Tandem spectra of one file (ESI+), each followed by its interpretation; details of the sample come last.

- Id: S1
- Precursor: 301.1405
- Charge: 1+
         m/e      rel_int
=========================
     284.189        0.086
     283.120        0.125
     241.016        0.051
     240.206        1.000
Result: Best ion formula, uncertain: C16H22NaO4+. A better scan would help confirm this. Some main peaks are unassigned, so the spectrum may be mixed. RT = 233 s

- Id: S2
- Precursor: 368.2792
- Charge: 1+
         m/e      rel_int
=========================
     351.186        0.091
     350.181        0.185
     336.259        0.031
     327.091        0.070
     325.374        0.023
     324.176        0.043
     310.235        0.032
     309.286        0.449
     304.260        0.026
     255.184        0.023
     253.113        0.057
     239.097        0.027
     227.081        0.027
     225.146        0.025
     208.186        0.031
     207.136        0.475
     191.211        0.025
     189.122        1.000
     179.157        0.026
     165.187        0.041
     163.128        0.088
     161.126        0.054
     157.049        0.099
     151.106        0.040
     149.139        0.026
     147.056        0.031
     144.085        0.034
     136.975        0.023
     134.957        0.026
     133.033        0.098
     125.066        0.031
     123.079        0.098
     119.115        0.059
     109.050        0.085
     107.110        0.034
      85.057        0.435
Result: Best ion formula, uncertain: C21H38NO4+. A better scan would help confirm this. Some main peaks are unassigned, so the spectrum may be mixed. RT = 255 s

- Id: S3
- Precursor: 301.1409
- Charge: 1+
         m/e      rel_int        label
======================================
     284.100        0.101
     283.187        0.114
     269.096        0.023
     259.199        0.025
     255.162        0.025
     245.003        0.036
     241.150        0.071
     240.148        1.000 C15H21NaO+•
     188.961        0.031
     170.991        0.039
Result: Likely formula C16H22O4 ([M+Na]+, ion C16H22NaO4+). Likely class: Benzene and substituted derivatives. Another ion of the same compound would help confirm this. RT = 184 s

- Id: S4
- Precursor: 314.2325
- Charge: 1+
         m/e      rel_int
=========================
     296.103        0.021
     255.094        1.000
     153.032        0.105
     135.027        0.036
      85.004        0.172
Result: Best ion formula, uncertain: C17H32NO4+. A better scan would help confirm this. Some main peaks are unassigned, so the spectrum may be mixed. RT = 185 s

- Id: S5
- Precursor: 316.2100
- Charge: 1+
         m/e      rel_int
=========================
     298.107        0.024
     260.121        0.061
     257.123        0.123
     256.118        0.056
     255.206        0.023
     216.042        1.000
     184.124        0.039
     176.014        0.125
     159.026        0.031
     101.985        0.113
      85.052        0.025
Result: Ion formula C16H30NO5+; adduct and structure open. A better scan would help confirm this. Some main peaks are unassigned, so the spectrum may be mixed. RT = 187 s

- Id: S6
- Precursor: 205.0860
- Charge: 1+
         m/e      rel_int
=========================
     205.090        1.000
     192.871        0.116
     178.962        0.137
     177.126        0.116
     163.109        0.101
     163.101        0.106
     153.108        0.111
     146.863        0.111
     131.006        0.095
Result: Best ion formula, uncertain: C12H13O3+. A better scan would help confirm this. RT = 196 s

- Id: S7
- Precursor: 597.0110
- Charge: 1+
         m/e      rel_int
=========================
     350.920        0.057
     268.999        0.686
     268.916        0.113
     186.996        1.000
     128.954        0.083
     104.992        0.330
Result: Likely salt cluster ion: C14H21O14Na8+. RT = 164 s

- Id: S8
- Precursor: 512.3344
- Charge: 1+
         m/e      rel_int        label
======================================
     512.335        0.315 C24H51NO8P+ precursor
     494.325        0.094 C24H49NO7P+
     431.787        0.030
     258.111        0.021
     184.074        1.000 C5H15NO4P+
     104.107        0.286   C5H14NO+
Result: Tentatively the lipid LPC 16:0;O (C24H50NO8P, [M+H]+). RT = 212 s

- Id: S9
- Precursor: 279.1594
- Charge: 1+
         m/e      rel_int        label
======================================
     279.156        0.432
     261.222        0.023
     221.116        0.033
     196.942        0.028
     164.106        0.021
     156.948        0.033
     149.024        1.000    C8H5O3+
     128.954        0.176
      95.086        0.024
Result: Likely formula C16H22O4 ([M+H]+, ion C16H23O4+). Likely class: Benzene and substituted derivatives. RT = 168 s.
Candidates for C16H22O4 [M+H]+, with the chance of each: Dibutyl phthalate, CCCCOC(=O)c1ccccc1C(=O)OCCCC: 0.30; Diisobutyl phthalate, CC(C)COC(=O)c1ccccc1C(=O)OCC(C)C: 0.11; MEHP, CCCCC(CC)COC(=O)c1ccccc1C(=O)O: 0.07; Octyl hydrogen phthalate, CCCCCCCCOC(=O)c1ccccc1C(=O)O: 0.05; none of these: 0.47

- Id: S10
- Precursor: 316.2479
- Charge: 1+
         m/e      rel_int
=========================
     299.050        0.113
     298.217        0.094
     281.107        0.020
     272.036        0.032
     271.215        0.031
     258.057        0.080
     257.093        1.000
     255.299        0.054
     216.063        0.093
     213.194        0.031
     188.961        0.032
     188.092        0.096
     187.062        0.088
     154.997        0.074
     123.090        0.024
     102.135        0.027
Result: Best ion formula, uncertain: C17H34NO4+. A better scan would help confirm this. Some main peaks are unassigned, so the spectrum may be mixed. RT = 215 s

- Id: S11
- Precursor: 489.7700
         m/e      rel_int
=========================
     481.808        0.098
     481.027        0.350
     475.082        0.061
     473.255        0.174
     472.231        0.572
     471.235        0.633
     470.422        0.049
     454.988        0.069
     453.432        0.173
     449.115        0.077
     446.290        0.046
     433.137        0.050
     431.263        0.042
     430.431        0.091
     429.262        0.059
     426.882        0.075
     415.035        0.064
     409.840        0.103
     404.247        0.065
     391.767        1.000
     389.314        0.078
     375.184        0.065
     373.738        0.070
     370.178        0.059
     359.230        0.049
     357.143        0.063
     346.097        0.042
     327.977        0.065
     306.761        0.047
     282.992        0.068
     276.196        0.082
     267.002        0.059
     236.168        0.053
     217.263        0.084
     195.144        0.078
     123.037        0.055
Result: Reads as inorganic or metal-containing ion. A better scan would help confirm this. RT = 201 s

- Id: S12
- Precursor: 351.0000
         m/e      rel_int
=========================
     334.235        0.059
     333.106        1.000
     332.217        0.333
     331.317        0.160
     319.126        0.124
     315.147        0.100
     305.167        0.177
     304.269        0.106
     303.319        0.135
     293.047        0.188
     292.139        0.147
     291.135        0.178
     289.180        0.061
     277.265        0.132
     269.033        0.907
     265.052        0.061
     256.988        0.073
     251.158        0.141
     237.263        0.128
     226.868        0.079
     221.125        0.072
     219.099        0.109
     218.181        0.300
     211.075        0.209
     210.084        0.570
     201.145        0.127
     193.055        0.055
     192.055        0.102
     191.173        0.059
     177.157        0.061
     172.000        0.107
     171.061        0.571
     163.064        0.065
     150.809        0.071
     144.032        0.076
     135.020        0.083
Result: Likely salt cluster ion: C8H12O8Na5+. A better scan would help confirm this. RT = 173 s

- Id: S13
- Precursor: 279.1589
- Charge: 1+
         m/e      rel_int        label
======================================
     149.024        1.000    C8H5O3+
Result: Likely formula C16H22O4 ([M+H]+, ion C16H23O4+). RT = 211 s.
Candidates for C16H22O4 [M+H]+, with the chance of each: Dibutyl phthalate, CCCCOC(=O)c1ccccc1C(=O)OCCCC: 0.29; Diisobutyl phthalate, CC(C)COC(=O)c1ccccc1C(=O)OCC(C)C: 0.07; Octyl hydrogen phthalate, CCCCCCCCOC(=O)c1ccccc1C(=O)O: 0.06; none of these: 0.58

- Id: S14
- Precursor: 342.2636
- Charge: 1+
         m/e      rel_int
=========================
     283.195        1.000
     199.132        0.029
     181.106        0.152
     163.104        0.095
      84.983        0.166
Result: Best ion formula, uncertain: C19H36NO4+. A better scan would help confirm this. Some main peaks are unassigned, so the spectrum may be mixed. RT = 228 s

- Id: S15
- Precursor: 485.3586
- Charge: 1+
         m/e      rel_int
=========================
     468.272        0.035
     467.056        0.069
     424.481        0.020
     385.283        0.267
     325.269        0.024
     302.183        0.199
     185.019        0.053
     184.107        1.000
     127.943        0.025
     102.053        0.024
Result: Ion formula C26H49N2O6+; adduct and structure open. A better scan would help confirm this. Some main peaks are unassigned, so the spectrum may be mixed. RT = 210 s

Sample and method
Acquired on: LTQ Velos ETD
Method: LC-MS/MS lipidomics positive mode
Run type: pooled QC
Dataset: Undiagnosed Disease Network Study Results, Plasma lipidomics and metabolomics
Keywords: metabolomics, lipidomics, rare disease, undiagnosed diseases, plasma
